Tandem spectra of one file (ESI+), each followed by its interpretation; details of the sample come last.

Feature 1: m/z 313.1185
193.088 100 C14H11N+•
240.102 61 C15H14NO2+
194.095 40
180.080 37 C13H10N+
208.076 33 C14H10NO+
222.091 30 C15H12NO+
181.088 27 C13H11N+•
239.090 15
241.103 13
195.098 12
183.094 10
167.074 10
311.136 9
210.092 9
209.077 8
187.034 7
192.079 7
108.045 7 C6H6NO+
208.103 7
223.086 7 C14H11N2O+
209.103 6
211.032 6
Annotation?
Ion C17H17N2O4+, likely [M+H]+ of C17H16N2O4; structure open. RT = 3.6 min.
Structure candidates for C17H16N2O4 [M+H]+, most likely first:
  O=C(O)C1Cc2c([nH]c3ccccc23)C(c2ccc(CO)o2)N1 (in silico) 0.17
  NC(=O)C1C2C3COC(O3)C(=O)C2C2c3ccccc3C=CN12 0.04
  not listed 0.79

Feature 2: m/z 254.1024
164.071 100 C9H10NO2+
134.059 96 C8H8NO+
162.055 95 C9H8NO2+
172.076 89 C11H10NO+
108.044 67 C6H6NO+
94.065 66 C6H8N+
148.076 64 C9H10NO+
122.060 61 C7H8NO+
188.070 58 C11H10NO2+
136.076 58 C8H10NO+
146.060 56 C9H8NO+
81.034 44 C5H5O+
144.079 43
162.091 42 C10H12NO+
106.065 41 C7H8N+
160.076 41 C10H10NO+
118.065 39 C8H8N+
190.087 34 C11H12NO2+
120.080 30 C8H10N+
134.098 23
176.069 20
200.070 20 C12H10NO2+
Best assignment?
Tentatively O=Cc1ccc2n1CC1(CC(O)C(CO)O1)OC2 or a related isomer (C12H15NO5, [M+H]+). RT = 3.4 min.
Structure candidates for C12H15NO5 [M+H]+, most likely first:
  O=Cc1ccc2n1CC1(CC(O)C(CO)O1)OC2 0.15
  O=Cc1ccc2n1CC1(CC(O)C(O)CO1)OC2 0.11
  O=Cc1ccc2n1CC1(CC2)OC(O)C(CO)O1 0.06
  not listed 0.68

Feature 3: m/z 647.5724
324.290 100 C20H38NO2+
346.272 22 C22H36NO2+
325.290 20 C24H37+
307.262 12 C20H35O2+
323.147 11
325.164 11
362.236 9
327.143 8
263.237 7 C18H31O+
329.160 6
179.180 5 C13H23+
306.283 5
209.080 5 C11H13O4+
Best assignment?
Tentative composition C40H75N2O4+. RT = 7.8 min

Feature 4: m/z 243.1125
195.091 100 C13H11N2+
207.092 14 C14H11N2+
225.103 13
206.086 11
181.077 8
196.094 8
182.084 8
195.062 6
169.076 5 C11H9N2+
168.070 5
216.105 5
241.131 5
183.087 4
What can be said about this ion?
Tentative composition C14H15N2O2+. This ion alone may not settle the call. RT = 3.5 min

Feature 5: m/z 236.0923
134.059 100 C8H8NO+
236.093 51 C12H14NO4+ precursor
163.061 48
162.056 45
135.067 28 C8H9NO+•
148.073 27
160.075 17 C10H10NO+
122.059 14 C7H8NO+
176.072 12
120.046 12
131.000 12
146.061 11 C9H8NO+
172.076 11 C11H10NO+
150.056 10 C8H8NO2+
200.071 10 C12H10NO2+
149.048 9
106.066 7
144.080 7 C10H10N+
162.091 7 C10H12NO+
218.077 7
149.085 6
190.085 6 C11H12NO2+
What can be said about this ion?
Ion C12H14NO4+, likely [M+H]+ of C12H13NO4; structure open. RT = 1.8 min

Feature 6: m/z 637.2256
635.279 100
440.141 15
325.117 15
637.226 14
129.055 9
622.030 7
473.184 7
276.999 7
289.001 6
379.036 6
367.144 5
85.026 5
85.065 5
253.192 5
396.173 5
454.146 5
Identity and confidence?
Composition C32H38NaO12+; not identified further. This scan alone may not settle the call. RT = 5.0 min

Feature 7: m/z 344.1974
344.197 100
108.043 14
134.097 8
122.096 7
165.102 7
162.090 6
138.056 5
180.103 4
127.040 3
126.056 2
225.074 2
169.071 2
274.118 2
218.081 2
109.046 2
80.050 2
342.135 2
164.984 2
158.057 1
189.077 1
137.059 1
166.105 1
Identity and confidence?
Low-mass fragments fit 165.102 C9H13N2O+, 134.097 C9H12N+, 122.096 C8H12N+, 80.050 C5H6N+. No confident formula. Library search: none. RT = 3.5 min

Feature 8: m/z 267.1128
267.114 100 C16H15N2O2+ precursor
223.086 25 C14H11N2O+
211.087 19 C13H11N2O+
206.082 14
249.103 12 C16H13N2O+
207.090 9
221.106 7
169.076 7 C11H9N2+
185.071 6 C11H9N2O+
239.082 5 C14H11N2O2+
167.062 5
183.058 5
168.066 4
196.096 4
193.079 4
178.050 4
224.092 4
164.071 3 C9H10NO2+
250.108 3
251.118 3
127.038 3
193.051 3 C13H7NO+•
What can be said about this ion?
Tentative composition C16H15N2O2+. This spectrum alone may not be enough to confirm it. RT = 3.6 min

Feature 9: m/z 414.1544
178.086 100 C10H12NO2+
219.064 33 C12H11O4+
179.088 20
111.042 13
173.061 12
177.054 11 C10H9O3+
201.055 10 C12H9O3+
144.080 9 C10H10N+
127.038 7 C6H7O3+
191.068 7
287.105 7 C20H15O2+
135.079 6
203.035 6 C11H7O4+
270.109 6
204.100 5
164.109 5
147.048 5
230.080 5 C13H12NO3+
396.165 5
149.059 5 C9H9O2+
272.093 5
Annotation?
Tentative composition C22H24NO7+. RT = 3.5 min

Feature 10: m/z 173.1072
144.081 100 C10H10N+
84.960 23
143.072 8
145.082 7
122.019 7
90.976 6
158.062 6
132.002 4
What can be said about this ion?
Tentative composition C11H13N2+. This spectrum alone may not be enough to confirm it. RT = 3.1 min

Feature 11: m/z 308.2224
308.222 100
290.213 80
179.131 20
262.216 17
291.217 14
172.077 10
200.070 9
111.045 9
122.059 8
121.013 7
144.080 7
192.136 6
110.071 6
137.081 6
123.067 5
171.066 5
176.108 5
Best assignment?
Composition C18H30NO3+; not identified further. This scan alone may not settle the call. RT = 4.8 min

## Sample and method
Source given for the study: food metagenome
Mass spectrometer: maXis
Preparation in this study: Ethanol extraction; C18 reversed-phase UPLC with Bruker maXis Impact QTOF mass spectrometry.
Method: C18 RP-UPLC, Bruker maXis Impact QTOF
Material: food
Extract: ethanol
Data set: ONR - Human Diet - QTOF
